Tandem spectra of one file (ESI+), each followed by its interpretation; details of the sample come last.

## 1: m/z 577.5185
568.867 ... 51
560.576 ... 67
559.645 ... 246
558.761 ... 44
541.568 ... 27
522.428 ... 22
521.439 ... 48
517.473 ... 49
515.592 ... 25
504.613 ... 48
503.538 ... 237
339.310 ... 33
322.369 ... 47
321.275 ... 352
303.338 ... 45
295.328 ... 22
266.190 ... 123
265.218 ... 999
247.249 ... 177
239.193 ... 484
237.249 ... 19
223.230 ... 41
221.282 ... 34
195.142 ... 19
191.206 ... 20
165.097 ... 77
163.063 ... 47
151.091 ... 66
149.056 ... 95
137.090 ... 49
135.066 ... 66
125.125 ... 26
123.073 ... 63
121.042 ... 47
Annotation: The ion is C37H69O4+. A better scan would help confirm this. tR 48.3 min.

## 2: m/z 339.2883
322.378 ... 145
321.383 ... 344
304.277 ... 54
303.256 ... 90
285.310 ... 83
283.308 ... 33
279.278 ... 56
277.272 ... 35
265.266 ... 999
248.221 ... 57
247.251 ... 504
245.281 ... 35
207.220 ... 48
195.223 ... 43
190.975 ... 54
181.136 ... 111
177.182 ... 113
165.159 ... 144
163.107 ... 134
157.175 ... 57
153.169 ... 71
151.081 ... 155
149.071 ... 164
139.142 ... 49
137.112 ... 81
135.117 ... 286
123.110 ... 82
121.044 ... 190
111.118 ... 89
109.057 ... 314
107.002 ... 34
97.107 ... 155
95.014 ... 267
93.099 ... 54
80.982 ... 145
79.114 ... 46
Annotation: Tentative composition C21H39O3+. A better scan would help confirm this. tR 47.5 min.

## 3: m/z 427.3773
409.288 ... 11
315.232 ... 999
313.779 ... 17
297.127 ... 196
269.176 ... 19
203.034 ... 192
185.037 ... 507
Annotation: The ion is C26H51O4+. A better scan would help confirm this. Much of the strong signal is not assigned to this ion. tR 47.5 min.

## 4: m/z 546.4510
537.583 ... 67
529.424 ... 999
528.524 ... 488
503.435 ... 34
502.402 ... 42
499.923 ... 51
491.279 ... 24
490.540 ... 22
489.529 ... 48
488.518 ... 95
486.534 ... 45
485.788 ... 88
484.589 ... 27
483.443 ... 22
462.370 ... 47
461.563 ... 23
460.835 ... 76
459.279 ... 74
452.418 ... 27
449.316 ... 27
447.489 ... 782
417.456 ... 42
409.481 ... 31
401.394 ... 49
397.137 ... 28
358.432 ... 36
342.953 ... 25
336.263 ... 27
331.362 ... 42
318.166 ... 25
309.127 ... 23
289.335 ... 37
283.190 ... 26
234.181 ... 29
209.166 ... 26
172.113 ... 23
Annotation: Tentative composition C34H60NO4+. tR 47.3 min.

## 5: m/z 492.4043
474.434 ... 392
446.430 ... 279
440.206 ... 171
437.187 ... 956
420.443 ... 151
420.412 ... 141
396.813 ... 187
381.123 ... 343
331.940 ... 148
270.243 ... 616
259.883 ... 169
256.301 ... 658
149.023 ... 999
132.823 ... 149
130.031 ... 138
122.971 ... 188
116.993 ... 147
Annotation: Tentative composition C30H54NO4+. A better scan would help confirm this. tR 48.1 min.

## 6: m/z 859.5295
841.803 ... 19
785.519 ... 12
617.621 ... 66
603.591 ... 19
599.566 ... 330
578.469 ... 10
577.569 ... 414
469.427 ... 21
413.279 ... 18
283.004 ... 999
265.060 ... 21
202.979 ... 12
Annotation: Tentative composition C43H81NaO13P+. A better scan would help confirm this. tR 48.4 min.

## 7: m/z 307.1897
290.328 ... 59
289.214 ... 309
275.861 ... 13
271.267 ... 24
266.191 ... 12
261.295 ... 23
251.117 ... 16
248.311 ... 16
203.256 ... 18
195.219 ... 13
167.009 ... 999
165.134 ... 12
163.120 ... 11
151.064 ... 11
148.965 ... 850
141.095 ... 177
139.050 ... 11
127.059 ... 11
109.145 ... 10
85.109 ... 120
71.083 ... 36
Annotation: The ion is C18H27O4+. A better scan would help confirm this. Much of the strong signal is not assigned to this ion. tR 47.8 min.

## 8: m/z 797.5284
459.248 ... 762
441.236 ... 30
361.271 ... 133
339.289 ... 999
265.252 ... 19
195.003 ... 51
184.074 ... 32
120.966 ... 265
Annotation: Tentative composition C42H79NaO10P+. tR 47.7 min.
Peak formulas, by exact mass: 459.248 C21H41NaO7P+; 361.271 C21H38NaO3+; 339.289 C21H39O3+; 195.003 C3H9NaO6P+

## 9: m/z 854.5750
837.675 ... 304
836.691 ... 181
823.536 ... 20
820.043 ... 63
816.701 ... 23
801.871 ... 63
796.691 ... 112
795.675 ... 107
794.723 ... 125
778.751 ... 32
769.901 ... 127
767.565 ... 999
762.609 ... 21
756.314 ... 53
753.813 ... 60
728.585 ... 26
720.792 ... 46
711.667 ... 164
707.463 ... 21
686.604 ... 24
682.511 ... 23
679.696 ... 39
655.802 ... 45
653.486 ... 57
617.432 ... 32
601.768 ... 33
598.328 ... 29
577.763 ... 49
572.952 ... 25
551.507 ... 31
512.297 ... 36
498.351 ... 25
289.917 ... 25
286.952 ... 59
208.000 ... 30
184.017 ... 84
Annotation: Tentative composition C43H85NO13P+. A better scan would help confirm this. tR 48.4 min.

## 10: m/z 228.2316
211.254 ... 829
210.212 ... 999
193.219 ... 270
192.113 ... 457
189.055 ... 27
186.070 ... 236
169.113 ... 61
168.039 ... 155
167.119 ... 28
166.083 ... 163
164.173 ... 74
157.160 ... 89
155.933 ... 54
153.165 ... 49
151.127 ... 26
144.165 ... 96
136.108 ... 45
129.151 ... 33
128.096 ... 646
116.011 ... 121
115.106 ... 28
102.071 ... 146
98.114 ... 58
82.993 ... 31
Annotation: Tentative composition C14H30NO+. A better scan would help confirm this. Much of the strong signal is not assigned to this ion. tR 48.5 min.

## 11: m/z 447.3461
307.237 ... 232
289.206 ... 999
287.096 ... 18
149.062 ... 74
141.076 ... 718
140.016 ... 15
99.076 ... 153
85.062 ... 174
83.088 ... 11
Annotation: Tentative composition C28H47O4+. A better scan would help confirm this. Much of the strong signal is not assigned to this ion. tR 47.2 min.

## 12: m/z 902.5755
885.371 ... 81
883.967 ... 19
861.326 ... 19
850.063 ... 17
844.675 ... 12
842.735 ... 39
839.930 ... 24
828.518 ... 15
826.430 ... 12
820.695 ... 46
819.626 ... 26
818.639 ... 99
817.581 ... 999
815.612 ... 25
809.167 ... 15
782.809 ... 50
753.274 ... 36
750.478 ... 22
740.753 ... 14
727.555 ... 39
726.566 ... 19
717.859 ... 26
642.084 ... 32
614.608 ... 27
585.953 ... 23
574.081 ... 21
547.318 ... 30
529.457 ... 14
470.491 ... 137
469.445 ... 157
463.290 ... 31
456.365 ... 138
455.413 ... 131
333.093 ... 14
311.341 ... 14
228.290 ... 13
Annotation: Tentative composition C47H85NO13P+. A better scan would help confirm this. Estimated probability 0.70. tR 47.4 min.
Peak formulas, by exact mass: 817.581 C44H84NO10P+•; 455.413 C31H53NO+•

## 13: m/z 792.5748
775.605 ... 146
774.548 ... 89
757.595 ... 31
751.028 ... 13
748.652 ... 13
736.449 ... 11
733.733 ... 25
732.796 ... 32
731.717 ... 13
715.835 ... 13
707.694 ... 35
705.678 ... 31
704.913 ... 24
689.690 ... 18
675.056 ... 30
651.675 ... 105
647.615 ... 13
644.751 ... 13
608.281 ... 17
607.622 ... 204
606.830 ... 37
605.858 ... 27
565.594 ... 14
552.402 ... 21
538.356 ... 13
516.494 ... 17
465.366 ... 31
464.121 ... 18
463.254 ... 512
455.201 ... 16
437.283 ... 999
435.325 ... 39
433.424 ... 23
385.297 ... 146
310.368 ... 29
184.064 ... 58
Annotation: Tentative composition C42H83NO10P+. A better scan would help confirm this. Much of the strong signal is not assigned to this ion. tR 47.9 min.

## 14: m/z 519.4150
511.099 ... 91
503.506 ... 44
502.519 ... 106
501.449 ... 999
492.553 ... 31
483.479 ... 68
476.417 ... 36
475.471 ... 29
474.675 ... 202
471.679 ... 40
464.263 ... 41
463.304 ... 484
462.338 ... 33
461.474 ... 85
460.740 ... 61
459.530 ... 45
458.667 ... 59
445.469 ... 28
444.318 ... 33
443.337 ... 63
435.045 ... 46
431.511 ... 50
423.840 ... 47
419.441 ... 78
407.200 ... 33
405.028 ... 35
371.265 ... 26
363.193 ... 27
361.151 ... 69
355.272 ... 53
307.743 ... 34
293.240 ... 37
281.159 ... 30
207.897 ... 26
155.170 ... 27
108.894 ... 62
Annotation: Tentative composition C31H55N2O4+. A better scan would help confirm this. Much of the strong signal is not assigned to this ion. tR 47.3 min.

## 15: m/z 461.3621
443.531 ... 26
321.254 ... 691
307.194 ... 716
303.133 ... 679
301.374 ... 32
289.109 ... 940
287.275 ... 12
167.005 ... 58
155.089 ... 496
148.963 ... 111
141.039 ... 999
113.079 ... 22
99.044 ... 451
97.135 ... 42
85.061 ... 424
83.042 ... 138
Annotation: Tentative composition C29H49O4+. This ion alone may not settle the call. Much of the strong signal is not assigned to this ion. tR 47.8 min.

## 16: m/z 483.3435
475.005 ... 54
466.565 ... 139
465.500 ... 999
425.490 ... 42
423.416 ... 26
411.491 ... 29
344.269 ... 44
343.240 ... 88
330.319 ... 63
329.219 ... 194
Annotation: The ion is C29H48NaO4+. A better scan would help confirm this. tR 47.3 min.

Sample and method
Species: Homo sapiens
Instrument: LTQ Orbitrap Velos
Method: lipidomics, positive mode
Material: Calu-3 2B4 cells
Treatment: MERS-CoV delta35 mutant infection
Time: 18 hours
Study: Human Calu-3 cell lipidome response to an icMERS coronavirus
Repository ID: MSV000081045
